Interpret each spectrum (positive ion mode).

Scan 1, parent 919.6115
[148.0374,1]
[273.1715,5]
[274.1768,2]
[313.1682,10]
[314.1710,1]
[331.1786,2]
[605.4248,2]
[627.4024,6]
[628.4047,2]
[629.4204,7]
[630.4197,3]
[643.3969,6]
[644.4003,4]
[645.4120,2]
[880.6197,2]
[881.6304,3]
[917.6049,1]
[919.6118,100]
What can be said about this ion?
Not annotated. tR 7.7 min.

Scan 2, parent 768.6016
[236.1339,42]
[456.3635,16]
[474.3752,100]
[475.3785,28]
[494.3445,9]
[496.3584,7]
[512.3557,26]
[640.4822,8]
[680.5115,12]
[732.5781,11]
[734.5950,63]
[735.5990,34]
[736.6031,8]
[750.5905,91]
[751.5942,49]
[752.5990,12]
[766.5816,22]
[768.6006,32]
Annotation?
Mass differences fit H2O to 750.5905, 2 H2O to 732.5781. tR 7.7 min.

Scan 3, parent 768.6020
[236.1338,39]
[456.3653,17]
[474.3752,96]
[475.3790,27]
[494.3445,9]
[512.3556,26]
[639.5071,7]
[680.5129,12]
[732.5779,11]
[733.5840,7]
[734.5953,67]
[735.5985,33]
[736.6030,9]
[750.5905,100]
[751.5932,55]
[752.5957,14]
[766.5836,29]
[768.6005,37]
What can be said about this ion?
Mass differences fit H2O to 750.5905, 2 H2O to 732.5779. tR 7.7 min.

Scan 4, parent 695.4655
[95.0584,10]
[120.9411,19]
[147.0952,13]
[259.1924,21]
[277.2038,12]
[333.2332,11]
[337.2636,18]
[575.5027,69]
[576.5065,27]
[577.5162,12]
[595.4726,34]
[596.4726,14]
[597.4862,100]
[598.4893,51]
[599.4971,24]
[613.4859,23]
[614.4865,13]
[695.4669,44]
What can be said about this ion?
Likely the lipid PA 34:2 (C37H69O8P, [M+Na]+). (p = 0.87). tR 7.5 min.
Assigned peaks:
- 695.4669 C37H69NaO8P+ precursor
- 614.4865 C37H67NaO5+•
- 597.4862 C37H66NaO4+
- 575.5027 C35H68NaO4+

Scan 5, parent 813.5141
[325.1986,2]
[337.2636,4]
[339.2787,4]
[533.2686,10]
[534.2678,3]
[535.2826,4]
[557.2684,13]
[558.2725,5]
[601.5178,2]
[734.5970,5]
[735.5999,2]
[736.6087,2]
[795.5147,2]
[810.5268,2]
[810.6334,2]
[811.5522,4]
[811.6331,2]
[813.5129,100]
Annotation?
Ion formula probably C45H74NaO11+. A better scan would help confirm this. tR 7.8 min.

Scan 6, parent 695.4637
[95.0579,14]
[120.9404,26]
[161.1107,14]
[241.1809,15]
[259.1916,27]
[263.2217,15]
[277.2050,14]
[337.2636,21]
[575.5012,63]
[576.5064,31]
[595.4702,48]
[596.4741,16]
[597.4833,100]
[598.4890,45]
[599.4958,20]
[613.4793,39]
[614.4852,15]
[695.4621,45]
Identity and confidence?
Likely the lipid PA 34:2 (C37H69O8P, [M+Na]+). (p = 0.87). tR 7.6 min.
Assigned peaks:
- 695.4621 C37H69NaO8P+ precursor
- 613.4793 C37H66NaO5+
- 597.4833 C37H66NaO4+
- 575.5012 C35H68NaO4+
- 263.2217 C14H31O4+
- 259.1916 C14H27O4+
- 241.1809 C14H25O3+

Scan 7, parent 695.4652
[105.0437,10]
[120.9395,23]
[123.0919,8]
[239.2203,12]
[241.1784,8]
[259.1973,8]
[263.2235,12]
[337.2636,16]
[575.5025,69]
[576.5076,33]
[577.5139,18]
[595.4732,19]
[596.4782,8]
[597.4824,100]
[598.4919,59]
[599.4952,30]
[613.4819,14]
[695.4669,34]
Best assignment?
Likely the lipid PA 34:2 (C37H69O8P, [M+Na]+). (p = 0.88). tR 7.5 min.
Assigned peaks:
- 695.4669 C37H69NaO8P+ precursor
- 613.4819 C37H66NaO5+
- 598.4919 C37H67NaO4+•
- 597.4824 C37H66NaO4+
- 575.5025 C35H68NaO4+
- 241.1784 C12H26NaO3+

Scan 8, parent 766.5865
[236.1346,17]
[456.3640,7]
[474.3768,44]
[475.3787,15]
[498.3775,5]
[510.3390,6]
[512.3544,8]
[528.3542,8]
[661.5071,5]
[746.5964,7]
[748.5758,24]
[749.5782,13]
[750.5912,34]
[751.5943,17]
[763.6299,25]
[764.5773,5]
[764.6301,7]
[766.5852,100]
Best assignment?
Mass differences fit H2O to 748.5758. tR 7.4 min.

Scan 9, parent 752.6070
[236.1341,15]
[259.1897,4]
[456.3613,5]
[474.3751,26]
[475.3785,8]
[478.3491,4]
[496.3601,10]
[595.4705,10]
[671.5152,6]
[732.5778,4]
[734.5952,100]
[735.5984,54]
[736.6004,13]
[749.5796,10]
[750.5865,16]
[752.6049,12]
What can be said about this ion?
Ion formula probably C44H82NO8+. This spectrum alone may not be enough to confirm it. (p = 0.52). tR 7.6 min.
Assigned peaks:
- 752.6049 C44H82NO8+ precursor
- 735.5984 C44H81NO7+•
- 734.5952 C44H80NO7+
- 259.1897 C14H27O4+

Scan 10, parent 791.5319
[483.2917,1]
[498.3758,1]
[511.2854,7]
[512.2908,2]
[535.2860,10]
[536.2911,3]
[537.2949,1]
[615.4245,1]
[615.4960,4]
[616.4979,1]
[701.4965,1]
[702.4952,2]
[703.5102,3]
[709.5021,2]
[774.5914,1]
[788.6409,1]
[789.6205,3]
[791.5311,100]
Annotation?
Ion formula probably C45H75O11+. This ion alone may not settle the call. tR 7.7 min.

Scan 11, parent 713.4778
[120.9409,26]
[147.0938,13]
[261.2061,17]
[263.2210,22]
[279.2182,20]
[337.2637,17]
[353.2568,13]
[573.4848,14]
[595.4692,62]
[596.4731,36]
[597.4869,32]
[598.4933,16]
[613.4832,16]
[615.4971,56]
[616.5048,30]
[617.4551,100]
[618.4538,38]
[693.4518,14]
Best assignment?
Mass differences fit H3PO4 to 615.4971. tR 7.5 min.

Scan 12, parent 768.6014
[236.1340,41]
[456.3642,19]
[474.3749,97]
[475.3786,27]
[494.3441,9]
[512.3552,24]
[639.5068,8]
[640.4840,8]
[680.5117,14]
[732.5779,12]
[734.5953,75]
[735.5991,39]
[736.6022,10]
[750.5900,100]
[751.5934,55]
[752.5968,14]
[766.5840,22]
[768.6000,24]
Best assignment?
Mass differences fit H2O to 750.5900, 2 H2O to 732.5779. tR 7.7 min.

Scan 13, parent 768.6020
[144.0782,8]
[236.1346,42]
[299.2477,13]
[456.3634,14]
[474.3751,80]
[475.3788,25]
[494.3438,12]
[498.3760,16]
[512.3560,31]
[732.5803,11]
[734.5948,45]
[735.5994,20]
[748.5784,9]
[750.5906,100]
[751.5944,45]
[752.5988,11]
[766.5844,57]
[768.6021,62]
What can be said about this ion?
Mass differences fit H2O to 750.5906, 2 H2O to 732.5803. tR 7.5 min.

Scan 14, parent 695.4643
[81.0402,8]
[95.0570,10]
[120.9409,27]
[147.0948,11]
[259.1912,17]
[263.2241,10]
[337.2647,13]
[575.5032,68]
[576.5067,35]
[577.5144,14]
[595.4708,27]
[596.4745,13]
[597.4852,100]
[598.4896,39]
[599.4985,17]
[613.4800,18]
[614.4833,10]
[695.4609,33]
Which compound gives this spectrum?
Likely the lipid PA 34:2 (C37H69O8P, [M+Na]+). (p = 0.87). tR 7.6 min.
Assigned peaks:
- 695.4609 C37H69NaO8P+ precursor
- 613.4800 C37H66NaO5+
- 599.4985 C37H68NaO4+
- 597.4852 C37H66NaO4+
- 575.5032 C35H68NaO4+
- 259.1912 C14H27O4+

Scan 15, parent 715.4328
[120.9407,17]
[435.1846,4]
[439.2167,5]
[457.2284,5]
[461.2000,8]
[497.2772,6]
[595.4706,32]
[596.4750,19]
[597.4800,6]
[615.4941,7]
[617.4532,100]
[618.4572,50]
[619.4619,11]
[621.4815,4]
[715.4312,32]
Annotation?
Ion formula probably C39H65NaO8P+. (p = 0.54). tR 7.6 min.
Assigned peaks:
- 715.4312 C39H65NaO8P+ precursor
- 617.4532 C39H62NaO4+
- 596.4750 C37H65NaO4+•
- 595.4706 C37H64NaO4+
- 497.2772 C28H43NaO4P+

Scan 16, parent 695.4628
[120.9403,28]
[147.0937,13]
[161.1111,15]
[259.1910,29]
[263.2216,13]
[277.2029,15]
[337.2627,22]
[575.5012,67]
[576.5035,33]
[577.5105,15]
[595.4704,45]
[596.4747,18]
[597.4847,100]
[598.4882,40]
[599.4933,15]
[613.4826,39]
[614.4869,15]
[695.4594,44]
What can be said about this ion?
Likely the lipid PA 34:2 (C37H69O8P, [M+Na]+). (p = 0.86). tR 7.6 min.
Assigned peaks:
- 695.4594 C37H69NaO8P+ precursor
- 613.4826 C37H66NaO5+
- 597.4847 C37H66NaO4+
- 575.5012 C35H68NaO4+
- 263.2216 C14H31O4+
- 259.1910 C14H27O4+

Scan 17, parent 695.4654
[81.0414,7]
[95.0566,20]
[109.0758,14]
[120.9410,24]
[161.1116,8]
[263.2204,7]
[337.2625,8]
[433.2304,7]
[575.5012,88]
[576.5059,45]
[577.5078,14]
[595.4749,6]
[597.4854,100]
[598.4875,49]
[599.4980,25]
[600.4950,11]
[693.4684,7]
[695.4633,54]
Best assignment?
Likely the lipid PA 34:2 (C37H69O8P, [M+Na]+). (p = 0.89). tR 7.8 min.
Assigned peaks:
- 695.4633 C37H69NaO8P+ precursor
- 599.4980 C37H68NaO4+
- 597.4854 C37H66NaO4+
- 575.5012 C35H68NaO4+
- 433.2304 C19H39NaO7P+
- 263.2204 C14H31O4+

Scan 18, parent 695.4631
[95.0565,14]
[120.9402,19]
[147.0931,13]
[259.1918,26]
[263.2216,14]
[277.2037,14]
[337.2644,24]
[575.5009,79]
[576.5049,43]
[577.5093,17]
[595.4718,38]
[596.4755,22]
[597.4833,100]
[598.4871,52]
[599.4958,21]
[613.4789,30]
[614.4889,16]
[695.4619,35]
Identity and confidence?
C37H69NaO8P+; most likely C37H69O8P as [M+Na]+. No structure assigned. Class: Glycerophospholipids. (p = 0.88). tR 7.6 min.
Assigned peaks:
- 614.4889 C37H67NaO5+•
- 613.4789 C37H66NaO5+
- 597.4833 C37H66NaO4+
- 575.5009 C35H68NaO4+
- 263.2216 C14H31O4+
- 259.1918 C14H27O4+

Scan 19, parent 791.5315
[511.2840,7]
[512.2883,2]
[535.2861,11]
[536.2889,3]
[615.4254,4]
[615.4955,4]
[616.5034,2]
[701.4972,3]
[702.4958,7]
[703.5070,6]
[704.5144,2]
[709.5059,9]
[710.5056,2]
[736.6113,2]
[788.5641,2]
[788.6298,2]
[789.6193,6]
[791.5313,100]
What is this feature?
Ion formula probably C45H75O11+. This ion alone may not settle the call. tR 7.7 min.

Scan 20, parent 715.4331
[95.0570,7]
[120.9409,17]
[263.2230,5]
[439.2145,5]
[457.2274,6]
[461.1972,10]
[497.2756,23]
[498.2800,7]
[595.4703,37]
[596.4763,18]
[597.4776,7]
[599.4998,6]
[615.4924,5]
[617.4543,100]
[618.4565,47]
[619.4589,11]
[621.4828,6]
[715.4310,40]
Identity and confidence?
Ion formula probably C39H65NaO8P+. (p = 0.54). tR 7.6 min.
Assigned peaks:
- 715.4310 C39H65NaO8P+ precursor
- 617.4543 C39H62NaO4+
- 596.4763 C37H65NaO4+•
- 595.4703 C37H64NaO4+
- 263.2230 C14H31O4+

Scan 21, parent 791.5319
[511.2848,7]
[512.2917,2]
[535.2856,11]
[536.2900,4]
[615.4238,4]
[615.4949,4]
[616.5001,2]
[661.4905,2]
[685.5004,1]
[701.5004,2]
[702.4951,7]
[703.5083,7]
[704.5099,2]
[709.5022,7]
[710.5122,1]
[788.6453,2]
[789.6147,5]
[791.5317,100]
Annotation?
Ion formula probably C45H75O11+. This ion alone may not settle the call. tR 7.7 min.

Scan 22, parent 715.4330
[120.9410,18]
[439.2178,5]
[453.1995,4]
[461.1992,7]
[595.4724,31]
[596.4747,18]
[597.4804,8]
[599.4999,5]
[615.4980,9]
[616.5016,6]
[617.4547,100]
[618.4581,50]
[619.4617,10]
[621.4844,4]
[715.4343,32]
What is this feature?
Ion formula probably C39H65NaO8P+. (p = 0.54). tR 7.6 min.
Assigned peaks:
- 715.4343 C39H65NaO8P+ precursor
- 617.4547 C39H62NaO4+
- 596.4747 C37H65NaO4+•
- 595.4724 C37H64NaO4+
- 453.1995 C21H35NaO7P+

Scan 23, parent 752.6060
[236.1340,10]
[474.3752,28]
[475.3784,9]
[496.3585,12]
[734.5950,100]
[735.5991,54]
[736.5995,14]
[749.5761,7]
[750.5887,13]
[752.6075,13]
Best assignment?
Ion formula probably C44H82NO8+. This spectrum alone may not be enough to confirm it. (p = 0.57). tR 7.7 min.
Assigned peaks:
- 752.6075 C44H82NO8+ precursor
- 735.5991 C44H81NO7+•
- 734.5950 C44H80NO7+

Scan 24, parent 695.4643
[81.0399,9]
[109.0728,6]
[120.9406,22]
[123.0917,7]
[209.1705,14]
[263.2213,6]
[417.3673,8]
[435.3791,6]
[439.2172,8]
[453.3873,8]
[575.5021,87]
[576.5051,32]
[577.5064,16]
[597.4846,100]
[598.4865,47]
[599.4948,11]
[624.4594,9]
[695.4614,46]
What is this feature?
Likely the lipid PA 34:2 (C37H69O8P, [M+Na]+). (p = 0.88). tR 7.8 min.
Assigned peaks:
- 695.4614 C37H69NaO8P+ precursor
- 597.4846 C37H66NaO4+
- 575.5021 C35H68NaO4+
- 435.3791 C26H52NaO3+
- 263.2213 C14H31O4+

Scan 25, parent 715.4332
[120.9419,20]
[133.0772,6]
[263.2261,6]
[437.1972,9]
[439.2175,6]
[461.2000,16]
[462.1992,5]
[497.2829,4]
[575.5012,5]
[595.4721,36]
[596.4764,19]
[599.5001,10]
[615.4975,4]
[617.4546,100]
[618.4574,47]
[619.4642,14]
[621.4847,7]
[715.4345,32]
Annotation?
Ion formula probably C39H65NaO8P+. (p = 0.54). tR 7.7 min.
Assigned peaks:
- 715.4345 C39H65NaO8P+ precursor
- 617.4546 C39H62NaO4+
- 596.4764 C37H65NaO4+•
- 595.4721 C37H64NaO4+

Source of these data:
Source: Craterellus tubaeformis
MS platform: impact HD
Run details: material: mushroom fruiting body tissue; extract: methanol; setting: wild collected, mushroom festival, rural
Project: Mount Pisgah Mushrooms 2019 Samples
Tags: Mushrooms, Mount Pisgah
